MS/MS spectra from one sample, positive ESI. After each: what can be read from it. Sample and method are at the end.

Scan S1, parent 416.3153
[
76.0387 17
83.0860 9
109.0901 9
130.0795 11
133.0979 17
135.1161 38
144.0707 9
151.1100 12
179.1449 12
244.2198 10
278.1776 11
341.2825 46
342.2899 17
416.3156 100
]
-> The ion is C26H42NO3+. It comes off at 9.3 min.

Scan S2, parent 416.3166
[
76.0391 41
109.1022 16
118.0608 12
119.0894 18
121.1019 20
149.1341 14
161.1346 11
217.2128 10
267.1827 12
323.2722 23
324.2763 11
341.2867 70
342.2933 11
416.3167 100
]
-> The ion is C26H42NO3+. This scan alone may not settle the call. It comes off at 9.3 min.

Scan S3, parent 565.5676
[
281.2943 32 (C18H37N2+)
282.2800 67 (C18H36NO+)
283.2821 26
299.3033 43 (C18H39N2O+)
300.3067 6
309.3270 19 (C20H41N2+)
310.3121 100 (C20H40NO+)
311.3195 19
312.3191 5
327.3356 45 (C20H43N2O+)
328.3388 7
562.3352 4
563.3746 9
565.5660 93 (C36H73N2O2+ precursor)
]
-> Likely N-[2-(hexadecanoylamino)ethyl]octadecanamide, CCCCCCCCCCCCCCCCCC(=O)NCCNC(=O)CCCCCCCCCCCCCCC or a close isomer (C36H72N2O2, [M+H]+). It comes off at 9.5 min.
Possible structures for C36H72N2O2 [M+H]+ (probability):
  N-[2-(hexadecanoylamino)ethyl]octadecanamide, CCCCCCCCCCCCCCCCCC(=O)NCCNC(=O)CCCCCCCCCCCCCCC: 72%
  something else: 28%

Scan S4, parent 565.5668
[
281.2933 21 (C18H37N2+)
282.2791 94 (C18H36NO+)
283.2778 13
299.3071 23 (C18H39N2O+)
300.3043 7
309.3260 20 (C20H41N2+)
310.3114 100 (C20H40NO+)
311.3131 25
312.3205 3
327.3384 32 (C20H43N2O+)
328.3384 11
547.5479 6
563.3260 4
565.5620 67 (C36H73N2O2+ precursor)
]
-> Likely N-[2-(hexadecanoylamino)ethyl]octadecanamide, CCCCCCCCCCCCCCCCCC(=O)NCCNC(=O)CCCCCCCCCCCCCCC or a close isomer (C36H72N2O2, [M+H]+). Class: Fatty Acyls. It comes off at 9.5 min.
Possible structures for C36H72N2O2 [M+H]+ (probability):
  N-[2-(hexadecanoylamino)ethyl]octadecanamide, CCCCCCCCCCCCCCCCCC(=O)NCCNC(=O)CCCCCCCCCCCCCCC: 73%
  something else: 27%

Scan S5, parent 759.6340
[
255.2327 18 (C16H31O2+)
256.2325 3
283.2629 100 (C18H35O2+)
284.2679 24
311.2927 19 (C20H39O2+)
312.3003 5
]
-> Best ion formula, uncertain: C44H87O9+. Another ion of the same compound would help confirm this. It comes off at 9.5 min.

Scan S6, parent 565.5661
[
281.2964 17 (C18H37N2+)
282.2787 100 (C18H36NO+)
283.2825 15
299.3067 35 (C18H39N2O+)
300.3103 6
309.3255 23 (C20H41N2+)
310.3094 56 (C20H40NO+)
311.3148 20
327.3391 24
328.3397 7
562.5394 3
563.3711 4
563.5228 3
565.5645 76 (C36H73N2O2+ precursor)
]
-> Likely N-[2-(hexadecanoylamino)ethyl]octadecanamide, CCCCCCCCCCCCCCCCCC(=O)NCCNC(=O)CCCCCCCCCCCCCCC or a close isomer (C36H72N2O2, [M+H]+). It comes off at 9.5 min.
Possible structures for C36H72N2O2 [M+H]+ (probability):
  N-[2-(hexadecanoylamino)ethyl]octadecanamide, CCCCCCCCCCCCCCCCCC(=O)NCCNC(=O)CCCCCCCCCCCCCCC: 72%
  something else: 28%

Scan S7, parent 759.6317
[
255.2322 22 (C16H31O2+)
256.2325 2
283.2644 100 (C18H35O2+)
284.2679 20
311.2935 33 (C20H39O2+)
312.3020 6
756.4863 4
]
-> Best ion formula, uncertain: C44H87O9+. Another ion of the same compound would help confirm this. It comes off at 9.5 min.

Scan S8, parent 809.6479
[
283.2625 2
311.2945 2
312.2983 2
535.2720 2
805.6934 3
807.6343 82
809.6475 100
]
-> Best ion formula, uncertain: C46H90NaO9+. Another ion of the same compound would help confirm this. It comes off at 9.6 min.

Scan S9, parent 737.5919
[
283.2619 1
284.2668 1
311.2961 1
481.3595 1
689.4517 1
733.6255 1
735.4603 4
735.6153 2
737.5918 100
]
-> Best ion formula, uncertain: C44H81O8+. This scan alone may not settle the call. It comes off at 9.6 min.

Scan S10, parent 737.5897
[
283.2642 1 (C18H35O2+)
311.2955 1 (C20H39O2+)
481.3538 1 (C28H49O6+)
735.4496 1
735.6151 1
737.5895 100 (C44H81O8+ precursor)
]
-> Best ion formula, uncertain: C44H81O8+. This scan alone may not settle the call. It comes off at 9.6 min.

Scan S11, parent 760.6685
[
283.2639 100 (C18H35O2+)
284.2666 20
285.2737 3
311.2941 93 (C20H39O2+)
312.2972 23
509.3887 3
760.6676 47 (C44H90NO8+ precursor)
]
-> Tentatively CCCCCCCCCCCCCCCCCC(=O)OCCOCCOCCOCCOCCOC(=O)CCCCCCCCCCCCCCC or a related isomer (C44H86O8, [M+NH4]+). It comes off at 9.6 min.
Possible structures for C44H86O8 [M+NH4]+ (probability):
  CCCCCCCCCCCCCCCCCC(=O)OCCOCCOCCOCCOCCOC(=O)CCCCCCCCCCCCCCC: 46%
  something else: 54%

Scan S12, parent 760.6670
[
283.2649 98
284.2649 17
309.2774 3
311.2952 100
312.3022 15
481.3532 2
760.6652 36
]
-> Tentatively CCCCCCCCCCCCCCCCCC(=O)OCCOCCOCCOCCOCCOC(=O)CCCCCCCCCCCCCCC or a related isomer (C44H86O8, [M+NH4]+). It comes off at 9.7 min.

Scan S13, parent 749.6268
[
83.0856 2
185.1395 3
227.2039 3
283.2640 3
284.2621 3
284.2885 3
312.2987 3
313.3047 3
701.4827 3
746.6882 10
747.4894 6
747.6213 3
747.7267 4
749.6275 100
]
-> Best ion formula, uncertain: C44H86NaO7+. Another ion of the same compound would help confirm this. It comes off at 9.7 min.

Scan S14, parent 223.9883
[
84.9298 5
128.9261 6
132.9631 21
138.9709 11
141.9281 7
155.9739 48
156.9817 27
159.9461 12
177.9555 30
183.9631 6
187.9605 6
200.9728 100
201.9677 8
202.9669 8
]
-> Likely inorganic or metal-containing ion. It comes off at 10.1 min.

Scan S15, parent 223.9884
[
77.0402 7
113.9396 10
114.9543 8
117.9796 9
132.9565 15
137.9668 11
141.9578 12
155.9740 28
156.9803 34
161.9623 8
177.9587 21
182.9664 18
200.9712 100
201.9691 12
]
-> Likely inorganic or metal-containing ion. It comes off at 10.1 min.

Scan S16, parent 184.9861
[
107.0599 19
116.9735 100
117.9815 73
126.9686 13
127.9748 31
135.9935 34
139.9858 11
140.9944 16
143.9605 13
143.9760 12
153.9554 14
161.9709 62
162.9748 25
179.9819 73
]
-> Likely inorganic or metal-containing ion. It comes off at 10.1 min.

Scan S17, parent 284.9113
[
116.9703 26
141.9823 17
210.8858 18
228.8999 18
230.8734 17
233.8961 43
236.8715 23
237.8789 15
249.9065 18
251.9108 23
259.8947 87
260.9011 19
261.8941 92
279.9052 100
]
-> Likely inorganic or metal-containing ion. This scan alone may not settle the call. It comes off at 10.1 min.

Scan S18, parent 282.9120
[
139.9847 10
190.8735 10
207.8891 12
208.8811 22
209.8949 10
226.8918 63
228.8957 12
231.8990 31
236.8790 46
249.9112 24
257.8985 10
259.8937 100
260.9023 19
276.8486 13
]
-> Likely inorganic or metal-containing ion. This scan alone may not settle the call. It comes off at 10.1 min.

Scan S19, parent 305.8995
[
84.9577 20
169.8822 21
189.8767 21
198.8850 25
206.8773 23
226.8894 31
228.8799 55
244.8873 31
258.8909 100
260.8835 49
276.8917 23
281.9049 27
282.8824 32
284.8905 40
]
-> Likely inorganic or metal-containing ion. This scan alone may not settle the call. It comes off at 10.1 min.

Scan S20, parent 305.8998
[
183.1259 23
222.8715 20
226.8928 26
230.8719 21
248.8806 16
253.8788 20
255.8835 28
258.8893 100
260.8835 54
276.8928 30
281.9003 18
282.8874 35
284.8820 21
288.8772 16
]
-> Likely inorganic or metal-containing ion. This scan alone may not settle the call. It comes off at 10.1 min.

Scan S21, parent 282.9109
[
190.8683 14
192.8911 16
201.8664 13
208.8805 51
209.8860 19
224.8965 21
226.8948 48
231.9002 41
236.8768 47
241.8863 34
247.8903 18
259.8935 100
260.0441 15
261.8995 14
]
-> Likely inorganic or metal-containing ion. This scan alone may not settle the call. It comes off at 10.2 min.

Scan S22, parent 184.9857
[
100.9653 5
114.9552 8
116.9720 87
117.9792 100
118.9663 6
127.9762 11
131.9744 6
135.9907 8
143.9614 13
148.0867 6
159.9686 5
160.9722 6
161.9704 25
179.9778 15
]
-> Likely inorganic or metal-containing ion. It comes off at 10.2 min.

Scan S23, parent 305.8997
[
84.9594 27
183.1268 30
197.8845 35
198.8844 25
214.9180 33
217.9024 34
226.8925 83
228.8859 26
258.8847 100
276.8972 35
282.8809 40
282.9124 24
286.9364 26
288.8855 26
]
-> Likely inorganic or metal-containing ion. This scan alone may not settle the call. It comes off at 10.2 min.

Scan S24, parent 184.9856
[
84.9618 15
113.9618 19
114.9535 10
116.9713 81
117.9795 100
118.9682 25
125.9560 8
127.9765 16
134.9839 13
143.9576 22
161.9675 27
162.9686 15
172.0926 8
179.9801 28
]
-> Likely inorganic or metal-containing ion. It comes off at 10.2 min.

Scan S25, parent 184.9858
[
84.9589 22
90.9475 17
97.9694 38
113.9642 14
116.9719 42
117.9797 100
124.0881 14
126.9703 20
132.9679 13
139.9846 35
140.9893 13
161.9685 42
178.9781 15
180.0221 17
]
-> Likely inorganic or metal-containing ion. This scan alone may not settle the call. It comes off at 10.2 min.

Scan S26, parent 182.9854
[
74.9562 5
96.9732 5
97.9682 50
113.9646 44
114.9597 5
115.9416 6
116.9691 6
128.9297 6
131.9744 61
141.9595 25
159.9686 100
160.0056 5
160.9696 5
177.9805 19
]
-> Likely inorganic or metal-containing ion. It comes off at 10.2 min.

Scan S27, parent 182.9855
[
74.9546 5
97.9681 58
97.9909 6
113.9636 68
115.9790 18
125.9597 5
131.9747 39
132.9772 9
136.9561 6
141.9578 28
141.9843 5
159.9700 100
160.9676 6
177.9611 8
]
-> Likely inorganic or metal-containing ion. It comes off at 10.2 min.

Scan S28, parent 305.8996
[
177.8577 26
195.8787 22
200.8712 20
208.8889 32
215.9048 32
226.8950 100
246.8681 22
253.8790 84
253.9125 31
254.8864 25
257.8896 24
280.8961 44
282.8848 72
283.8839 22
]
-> Likely inorganic or metal-containing ion. This scan alone may not settle the call. It comes off at 10.2 min.

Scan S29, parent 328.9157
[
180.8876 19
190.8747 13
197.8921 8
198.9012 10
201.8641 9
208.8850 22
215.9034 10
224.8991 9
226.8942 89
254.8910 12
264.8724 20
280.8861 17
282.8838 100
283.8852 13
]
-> Likely inorganic or metal-containing ion. It comes off at 10.2 min.

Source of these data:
Acquired on: maXis
Run type: blank
Title: AMG 500 09202016
Accession: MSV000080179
